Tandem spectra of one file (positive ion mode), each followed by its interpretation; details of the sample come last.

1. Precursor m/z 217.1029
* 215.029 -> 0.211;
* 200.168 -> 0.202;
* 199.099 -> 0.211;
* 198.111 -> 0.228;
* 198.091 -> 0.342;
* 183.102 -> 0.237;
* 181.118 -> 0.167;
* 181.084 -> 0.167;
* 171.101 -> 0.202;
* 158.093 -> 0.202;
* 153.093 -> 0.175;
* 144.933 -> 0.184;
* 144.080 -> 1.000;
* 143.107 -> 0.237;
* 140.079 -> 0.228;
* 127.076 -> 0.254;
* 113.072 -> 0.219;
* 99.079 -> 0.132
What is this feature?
Mass differences fit 2 H2O to 181.084. Low-mass fragments fit 113.072 C5H9N2O+. RT = 111 s

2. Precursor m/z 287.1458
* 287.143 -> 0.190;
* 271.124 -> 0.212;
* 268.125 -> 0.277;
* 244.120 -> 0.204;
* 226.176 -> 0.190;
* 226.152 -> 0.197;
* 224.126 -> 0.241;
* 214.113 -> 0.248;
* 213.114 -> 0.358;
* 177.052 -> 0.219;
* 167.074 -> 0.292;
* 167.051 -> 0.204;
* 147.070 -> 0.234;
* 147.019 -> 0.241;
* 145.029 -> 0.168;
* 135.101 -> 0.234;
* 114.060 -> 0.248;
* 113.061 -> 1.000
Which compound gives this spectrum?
Low-mass fragments fit 135.101 C6H15O3+. RT = 161 s

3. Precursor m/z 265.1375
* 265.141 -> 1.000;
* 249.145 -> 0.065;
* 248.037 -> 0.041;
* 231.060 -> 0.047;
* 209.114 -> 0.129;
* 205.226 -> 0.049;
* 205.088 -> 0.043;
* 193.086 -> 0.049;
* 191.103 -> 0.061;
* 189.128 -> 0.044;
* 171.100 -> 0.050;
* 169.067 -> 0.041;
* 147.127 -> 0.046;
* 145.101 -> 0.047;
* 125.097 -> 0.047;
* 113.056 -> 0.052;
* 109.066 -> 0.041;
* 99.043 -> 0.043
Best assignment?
Ranked ion formulas (unconfirmed): C10H21N2O6+ 0.23. RT = 189 s

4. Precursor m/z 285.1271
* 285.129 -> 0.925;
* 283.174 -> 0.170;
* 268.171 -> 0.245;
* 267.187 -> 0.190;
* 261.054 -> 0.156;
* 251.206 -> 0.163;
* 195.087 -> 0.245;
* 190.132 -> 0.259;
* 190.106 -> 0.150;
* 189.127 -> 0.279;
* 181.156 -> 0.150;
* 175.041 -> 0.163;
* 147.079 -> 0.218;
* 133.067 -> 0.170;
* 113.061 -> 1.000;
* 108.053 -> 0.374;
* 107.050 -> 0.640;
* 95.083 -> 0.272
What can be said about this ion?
Ranked ion formulas (unconfirmed): C13H21N2O3S+ 0.30. RT = 260 s

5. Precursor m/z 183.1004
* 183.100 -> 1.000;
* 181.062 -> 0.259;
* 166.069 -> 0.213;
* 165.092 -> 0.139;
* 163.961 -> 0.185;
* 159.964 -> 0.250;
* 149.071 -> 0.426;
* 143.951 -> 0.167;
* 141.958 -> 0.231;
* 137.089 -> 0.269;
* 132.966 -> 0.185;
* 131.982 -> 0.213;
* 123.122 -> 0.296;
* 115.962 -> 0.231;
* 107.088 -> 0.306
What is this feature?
Ion formula probably C10H15O3+. May be an in-source fragment. Some main peaks are unassigned, so the spectrum may be mixed. RT = 318 s

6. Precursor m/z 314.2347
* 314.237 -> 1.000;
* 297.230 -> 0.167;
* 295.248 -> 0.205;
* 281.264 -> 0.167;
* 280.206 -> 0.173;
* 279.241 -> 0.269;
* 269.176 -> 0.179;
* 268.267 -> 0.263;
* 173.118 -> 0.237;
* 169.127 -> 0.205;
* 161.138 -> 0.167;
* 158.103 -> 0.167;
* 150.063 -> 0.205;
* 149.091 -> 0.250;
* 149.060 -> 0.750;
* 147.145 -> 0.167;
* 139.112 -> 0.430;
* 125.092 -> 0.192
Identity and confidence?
Mass differences fit C2H7N to 269.176. RT = 336 s

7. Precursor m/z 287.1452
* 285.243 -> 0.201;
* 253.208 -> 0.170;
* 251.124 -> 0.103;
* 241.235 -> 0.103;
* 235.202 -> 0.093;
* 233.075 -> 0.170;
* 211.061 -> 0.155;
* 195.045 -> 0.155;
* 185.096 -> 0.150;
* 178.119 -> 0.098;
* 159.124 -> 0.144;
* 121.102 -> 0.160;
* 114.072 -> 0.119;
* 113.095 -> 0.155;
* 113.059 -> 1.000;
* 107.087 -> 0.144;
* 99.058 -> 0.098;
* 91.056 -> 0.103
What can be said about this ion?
Mass differences fit 2 H2O to 251.124. Low-mass fragments fit 121.102 C9H13+, 107.087 C8H11+. RT = 352 s

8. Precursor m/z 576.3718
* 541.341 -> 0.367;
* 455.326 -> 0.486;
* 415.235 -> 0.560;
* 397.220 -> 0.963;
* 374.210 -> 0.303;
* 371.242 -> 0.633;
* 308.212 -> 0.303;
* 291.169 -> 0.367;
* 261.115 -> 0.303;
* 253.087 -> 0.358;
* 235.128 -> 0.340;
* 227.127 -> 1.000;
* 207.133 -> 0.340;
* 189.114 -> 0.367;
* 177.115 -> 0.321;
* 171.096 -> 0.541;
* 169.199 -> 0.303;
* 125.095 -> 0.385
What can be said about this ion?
Ion formula probably C29H54NO10+. Another ion of the same compound would help confirm this. RT = 380 s.
Fragment ions: 541.341: C29H49O9+ (loss of H2O + NH3) | 455.326: C22H47O9+ | 415.235: C21H35O8+ | 371.242: C20H35O6+ | 253.087: C16H13O3+ | 227.127: C12H19O4+ | 189.114: C9H17O4+ | 125.095: C8H13O+

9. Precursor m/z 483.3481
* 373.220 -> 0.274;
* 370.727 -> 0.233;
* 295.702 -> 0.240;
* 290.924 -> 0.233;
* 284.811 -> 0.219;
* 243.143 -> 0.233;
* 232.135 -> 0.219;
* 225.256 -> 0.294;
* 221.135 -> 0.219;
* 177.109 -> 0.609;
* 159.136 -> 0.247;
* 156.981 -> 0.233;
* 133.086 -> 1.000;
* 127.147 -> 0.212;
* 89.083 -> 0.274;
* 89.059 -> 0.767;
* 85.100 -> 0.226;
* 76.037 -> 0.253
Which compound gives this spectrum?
Ion formula probably C24H51O9+. This spectrum alone may not be enough to confirm it. Some main peaks are unassigned, so the spectrum may be mixed. RT = 465 s

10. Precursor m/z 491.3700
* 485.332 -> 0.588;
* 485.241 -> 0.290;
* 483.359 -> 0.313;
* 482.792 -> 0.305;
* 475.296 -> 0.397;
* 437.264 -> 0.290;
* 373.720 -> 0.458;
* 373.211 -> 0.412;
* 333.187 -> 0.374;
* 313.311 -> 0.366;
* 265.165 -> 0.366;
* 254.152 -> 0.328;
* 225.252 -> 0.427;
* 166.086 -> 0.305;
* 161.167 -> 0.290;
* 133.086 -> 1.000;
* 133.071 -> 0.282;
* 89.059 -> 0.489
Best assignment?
Low-mass fragments fit 89.059 C4H9O2+. RT = 465 s

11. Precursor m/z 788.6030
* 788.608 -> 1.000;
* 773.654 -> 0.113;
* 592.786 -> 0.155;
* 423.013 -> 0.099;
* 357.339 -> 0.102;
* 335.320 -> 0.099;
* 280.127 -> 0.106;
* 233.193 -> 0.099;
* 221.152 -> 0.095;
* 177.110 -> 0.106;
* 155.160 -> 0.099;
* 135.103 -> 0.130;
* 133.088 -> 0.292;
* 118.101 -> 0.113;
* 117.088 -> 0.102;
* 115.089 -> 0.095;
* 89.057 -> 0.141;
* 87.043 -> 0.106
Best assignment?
Low-mass fragments fit 87.043 C4H7O2+. RT = 470 s

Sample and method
Species: Homo sapiens
MS platform: maXis
Method: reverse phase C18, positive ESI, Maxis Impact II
Clinical group: healthy
Time: Week 3
Material: skin swab, chest
Study: Lululemon clothes study
Tags: clothes, beauty
MassIVE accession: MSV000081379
